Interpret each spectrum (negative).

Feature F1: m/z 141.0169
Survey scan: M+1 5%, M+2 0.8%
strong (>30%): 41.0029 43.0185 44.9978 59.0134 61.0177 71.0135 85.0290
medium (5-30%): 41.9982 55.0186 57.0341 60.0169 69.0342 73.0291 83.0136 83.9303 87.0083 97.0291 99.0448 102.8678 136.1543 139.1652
Reads as salt cluster ion (C4H6O4Na-). This scan alone may not settle the call. Retention 7.2 min. Collision energy 35.

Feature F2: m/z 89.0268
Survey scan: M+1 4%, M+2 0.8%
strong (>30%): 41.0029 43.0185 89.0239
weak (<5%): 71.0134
Formula: undetermined. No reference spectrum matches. Retention 7.2 min. Collision energy 35.

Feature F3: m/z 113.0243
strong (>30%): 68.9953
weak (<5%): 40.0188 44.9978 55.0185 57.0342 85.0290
C5H5O3-; most likely C5H6O3 as [M-H]-. No structure assigned. Much of the strong signal is not assigned to this ion. The spectrum may be mixed. Retention 7.2 min. Collision energy 35.

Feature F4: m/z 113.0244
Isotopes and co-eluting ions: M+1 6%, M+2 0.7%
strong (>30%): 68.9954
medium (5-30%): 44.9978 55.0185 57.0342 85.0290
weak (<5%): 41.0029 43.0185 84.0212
C5H5O3-; most likely C5H6O3 as [M-H]-. No structure assigned. Much of the strong signal is not assigned to this ion. Retention 7.3 min. Collision energy 35.

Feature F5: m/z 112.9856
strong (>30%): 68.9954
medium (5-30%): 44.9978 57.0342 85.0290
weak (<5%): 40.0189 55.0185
[M-H]- of C2HF3O2, probably Trifluoroacetic acid, O=C(O)C(F)(F)F. Class: Carboxylic acids and derivatives. This scan alone may not settle the call. The spectrum may be mixed. Retention 7.2 min. Collision energy 35.
Peak formulas, by exact mass: 68.9954 CF3- (loss of CO2)
Ranked candidates for C2HF3O2 [M-H]-: Trifluoroacetic acid, O=C(O)C(F)(F)F, p=0.78; other, p=0.22

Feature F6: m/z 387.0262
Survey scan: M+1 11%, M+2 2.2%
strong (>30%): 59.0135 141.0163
Reads as salt cluster ion (C10H15O10Na4-). Retention 7.3 min. Collision energy 35.

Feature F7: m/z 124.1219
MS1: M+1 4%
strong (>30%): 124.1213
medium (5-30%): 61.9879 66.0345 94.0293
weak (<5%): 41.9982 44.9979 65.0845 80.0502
Formula: undetermined. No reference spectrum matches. Retention 7.2 min. Collision energy 35.

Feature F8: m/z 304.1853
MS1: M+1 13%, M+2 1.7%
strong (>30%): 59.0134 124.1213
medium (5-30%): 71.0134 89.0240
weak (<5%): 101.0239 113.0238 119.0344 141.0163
Mass differences fit C6H12O6 to 124.1213. Fragments with one fitting formula: 89.0240 C3H5O3-, 71.0134 C3H3O2-, 59.0134 C2H3O2-. Formula: undetermined. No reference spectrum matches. Retention 7.2 min. Collision energy 35.

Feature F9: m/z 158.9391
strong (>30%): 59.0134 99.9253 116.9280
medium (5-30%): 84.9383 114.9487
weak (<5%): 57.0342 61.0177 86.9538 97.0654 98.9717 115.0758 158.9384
Reads as inorganic or metal-containing ion. Retention 7.2 min. Collision energy 35.

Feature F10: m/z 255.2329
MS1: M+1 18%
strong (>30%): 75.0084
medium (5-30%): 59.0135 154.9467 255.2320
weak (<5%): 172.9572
C16H31O2-; most likely C16H32O2 as [M-H]-. No structure assigned. Much of the strong signal is not assigned to this ion. Retention 7.2 min. Collision energy 35.

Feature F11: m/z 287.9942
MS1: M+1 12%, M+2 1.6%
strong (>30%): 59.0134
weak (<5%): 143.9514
Fragments with one fitting formula: 59.0134 C2H3O2-. Ranked ion formulas (unconfirmed): C8H8N3O5P2- (score 0.45, explains 93%). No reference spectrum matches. Retention 7.1 min. Collision energy 35.

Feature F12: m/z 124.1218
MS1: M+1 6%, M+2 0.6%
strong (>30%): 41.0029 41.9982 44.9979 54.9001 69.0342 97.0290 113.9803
Reads as inorganic or metal-containing ion. This scan alone may not settle the call. Retention 7.2 min. Collision energy 35.

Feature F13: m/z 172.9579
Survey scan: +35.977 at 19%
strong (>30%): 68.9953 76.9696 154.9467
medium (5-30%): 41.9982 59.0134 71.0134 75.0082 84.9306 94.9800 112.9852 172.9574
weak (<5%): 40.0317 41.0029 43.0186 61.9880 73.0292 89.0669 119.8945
Reads as inorganic or metal-containing ion. Retention 7.1 min. Collision energy 35.

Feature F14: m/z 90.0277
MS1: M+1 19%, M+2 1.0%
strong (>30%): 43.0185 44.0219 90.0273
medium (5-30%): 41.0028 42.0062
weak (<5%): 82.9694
Composition C3H5O3-; not identified further. What was isolated is the M+1 isotope of that ion. Retention 7.2 min. Collision energy 35.

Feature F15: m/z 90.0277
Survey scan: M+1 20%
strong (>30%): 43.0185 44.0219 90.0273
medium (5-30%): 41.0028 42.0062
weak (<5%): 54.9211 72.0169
Composition C3H5O3-; not identified further. What was isolated is the M+1 isotope of that ion. Retention 7.3 min. Collision energy 35.

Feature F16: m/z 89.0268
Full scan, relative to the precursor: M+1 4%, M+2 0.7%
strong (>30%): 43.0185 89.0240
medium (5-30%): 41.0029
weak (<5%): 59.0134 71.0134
Formula: undetermined. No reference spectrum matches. Retention 7.2 min. Collision energy 35.

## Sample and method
Organism or sample type: Homo sapiens
Mass spectrometer: Thermo Orbitrap Fusion Lumos Tribrid
Preparation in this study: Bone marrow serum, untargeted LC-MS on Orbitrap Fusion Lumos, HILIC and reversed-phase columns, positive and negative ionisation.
Sample: method: HILIC negative; material: bone marrow serum; clinical group: leukemia, long-term responder to CD19 CAR T therapy; treatment: CD19 CAR T cell therapy; time: day 28 after CAR T infusion
Dataset: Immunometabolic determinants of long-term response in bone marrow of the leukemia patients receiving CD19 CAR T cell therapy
